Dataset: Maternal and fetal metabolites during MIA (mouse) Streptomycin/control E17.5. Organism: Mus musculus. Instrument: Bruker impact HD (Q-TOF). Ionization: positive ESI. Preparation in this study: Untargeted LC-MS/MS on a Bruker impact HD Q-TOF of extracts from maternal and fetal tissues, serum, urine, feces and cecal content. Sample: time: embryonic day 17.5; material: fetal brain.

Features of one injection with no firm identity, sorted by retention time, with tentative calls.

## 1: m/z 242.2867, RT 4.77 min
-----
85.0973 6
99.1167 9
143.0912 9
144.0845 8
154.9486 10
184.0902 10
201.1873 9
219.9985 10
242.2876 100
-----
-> Tentative composition C16H36N+. This scan alone may not settle the call.

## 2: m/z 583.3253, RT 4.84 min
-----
95.0783 11
131.9758 8
155.0122 100
184.0645 8
189.0864 9
251.9613 10
317.0604 10
341.3037 77 <C21H41O3+>
342.3047 28
382.4681 10
421.2727 38 <C21H42O6P+>
429.3289 13
469.1222 11
527.6570 8
565.3116 18 <C27H50O10P+ (loss of H2O)>
580.2479 12
580.4523 9
583.3242 53 <C27H52O11P+ precursor>
-----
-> A weak lead: LPI 18:0, C27H53O12P, [M+H-H2O]+. Another ion of the same compound would help confirm this.

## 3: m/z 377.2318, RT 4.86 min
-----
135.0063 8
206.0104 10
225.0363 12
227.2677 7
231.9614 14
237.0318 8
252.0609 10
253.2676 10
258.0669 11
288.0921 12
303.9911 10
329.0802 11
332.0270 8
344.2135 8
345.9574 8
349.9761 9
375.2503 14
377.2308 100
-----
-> Tentative composition C20H34NaO5+. Another ion of the same compound would help confirm this.

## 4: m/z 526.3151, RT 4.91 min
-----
88.0397 16 <C3H6NO2+>
106.0502 20 <C3H8NO3+>
124.9970 2
155.0122 13
173.0208 8 <C3H10O6P+>
184.0743 32 <C5H15NO4P+>
260.0526 8
267.2696 4 <C18H35O+>
341.3074 100 <C21H41O3+>
342.3110 17
354.3031 11 <C21H40NO3+>
355.3074 2
421.2734 20 <C21H42O6P+>
422.2736 4
508.3020 16 <C24H47NO8P+ (loss of H2O)>
509.3080 5
524.3715 14
526.3153 38 <C24H49NO9P+ precursor>
-----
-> A weak lead: LPS 18:0, C24H48NO9P, [M+H]+.

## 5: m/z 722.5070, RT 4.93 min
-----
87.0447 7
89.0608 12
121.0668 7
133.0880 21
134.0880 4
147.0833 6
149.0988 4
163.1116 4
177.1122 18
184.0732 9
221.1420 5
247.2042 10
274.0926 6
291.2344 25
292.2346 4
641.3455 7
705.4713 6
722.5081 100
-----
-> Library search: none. No confident formula. By mass alone: 89.0608 C4H9O2+, 87.0447 C4H7O2+. Possible markers: 89.0608 (polyethylene glycol unit).

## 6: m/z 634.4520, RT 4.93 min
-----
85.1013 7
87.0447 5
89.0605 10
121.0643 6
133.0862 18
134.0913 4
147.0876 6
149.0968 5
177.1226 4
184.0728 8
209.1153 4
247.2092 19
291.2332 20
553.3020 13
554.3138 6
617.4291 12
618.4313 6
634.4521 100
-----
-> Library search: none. No confident formula. Precursor loses NH3 to 617.4291. By mass alone: 89.0605 C4H9O2+, 87.0447 C4H7O2+, 85.1013 C6H13+. Possible markers: 89.0605 (polyethylene glycol unit).

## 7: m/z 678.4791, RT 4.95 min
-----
85.1005 3 <C6H13+>
89.0605 4 <C4H9O2+>
121.0603 3
133.0873 15 <C6H13O3+>
150.0611 2
165.0893 4
177.1140 10 <C8H17O4+>
247.2085 15 <C17H27O+>
273.2231 3 <C19H29O+>
291.2343 14 <C19H31O2+>
292.2394 5
435.2259 2 <C20H35O10+>
597.3174 2
597.3500 2
633.8603 3
661.4570 13 <C35H65O11+ (loss of NH3)>
662.4565 6 <C34H64NO11+ (loss of CH4)>
678.4797 100 <C35H68NO11+ precursor>
-----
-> Tentative composition C35H68NO11+.

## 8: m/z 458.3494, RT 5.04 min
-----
85.1048 9
89.0577 12
118.9951 9
121.0631 20
133.0870 19
165.0923 11 <C10H13O2+>
209.1208 11
247.2095 15
291.2366 24
315.1845 39 <C16H27O6+>
316.1829 9
393.2062 13
416.2121 9
439.7445 10
440.2571 12
441.2736 11
441.3196 100 <C25H45O6+ (loss of NH3)>
458.3455 32 <C25H48NO6+ precursor>
-----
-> Ion C25H48NO6+, likely [M+NH4]+ of C25H44O6; structure open. This scan alone may not settle the call.
Candidates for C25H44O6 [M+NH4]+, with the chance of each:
- CCCCCCC(C)(C)c1ccc(OCCOCCOCCOCCOCCO)cc1, p=0.45
- CCCCCCCCCc1ccc(OCCOCCOCCOCCOCCO)cc1, p=0.05
- CCC(C)CCC(CC)c1ccc(OCCOCCOCCOCCOCCO)cc1, p=0.03
- CCCCCC(C)(CC)c1ccc(OCCOCCOCCOCCOCCO)cc1, p=0.03
- something else, p=0.44
